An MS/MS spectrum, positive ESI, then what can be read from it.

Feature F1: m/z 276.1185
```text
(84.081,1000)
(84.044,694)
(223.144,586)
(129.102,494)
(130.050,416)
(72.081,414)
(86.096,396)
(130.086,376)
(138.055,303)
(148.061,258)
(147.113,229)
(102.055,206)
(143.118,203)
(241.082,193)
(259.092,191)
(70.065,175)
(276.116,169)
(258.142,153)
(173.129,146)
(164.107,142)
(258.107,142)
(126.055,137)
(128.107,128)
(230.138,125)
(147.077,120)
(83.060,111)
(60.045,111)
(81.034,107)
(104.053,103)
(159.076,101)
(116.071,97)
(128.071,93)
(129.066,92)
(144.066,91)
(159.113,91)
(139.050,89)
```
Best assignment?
Likely formula C10H17N3O6 ([M+H]+, ion C10H18N3O6+). This scan alone may not settle the call. Confidence 0.88. It comes off at 0.4 min.
Peak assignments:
m/z 60.045 C2H6NO+
m/z 70.065 C4H8N+
m/z 72.081 C4H10N+
m/z 81.034 C5H5O+
m/z 83.060 C4H7N2+
m/z 84.044 C4H6NO+
m/z 84.081 C5H10N+
m/z 86.096 C5H12N+
m/z 102.055 C4H8NO2+
m/z 116.071 C5H10NO2+
m/z 126.055 C6H8NO2+
m/z 128.071 C6H10NO2+
m/z 128.107 C7H14NO+
m/z 129.066 C5H9N2O2+
m/z 129.102 C6H13N2O+
m/z 130.050 C5H8NO3+
m/z 130.086 C6H12NO2+
m/z 138.055 C7H8NO2+
m/z 139.050 C6H7N2O2+
m/z 143.118 C7H15N2O+
m/z 144.066 C6H10NO3+
m/z 147.077 C5H11N2O3+
m/z 147.113 C6H15N2O2+
m/z 148.061 C5H10NO4+
m/z 159.076 C6H11N2O3+
m/z 159.113 C7H15N2O2+
m/z 173.129 C8H17N2O2+
m/z 241.082 C10H13N2O5+ (loss of H2O + NH3)
m/z 258.107 C10H16N3O5+ (loss of H2O)
m/z 259.092 C10H15N2O6+ (loss of NH3)
m/z 276.116 C10H18N3O6+ (precursor)

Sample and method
Sample origin: Mus musculus
MS platform: Q-Exactive
Preparation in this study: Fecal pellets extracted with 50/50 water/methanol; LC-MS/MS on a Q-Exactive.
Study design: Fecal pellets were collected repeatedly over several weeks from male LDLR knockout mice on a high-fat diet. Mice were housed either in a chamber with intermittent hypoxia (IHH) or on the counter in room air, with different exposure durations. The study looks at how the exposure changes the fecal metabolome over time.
Genotype: LDLR knockout
Extract: 50/50 water/methanol
Material: feces
Setting: On counter
Medium: high-fat diet
Dose: 8 weeks
Treatment: room air control
Time: collection 1
Latitude and longitude as deposited: 32.84 N, 117.26 W
Cage: 4
Data set: Mouse Fecal Metabolites
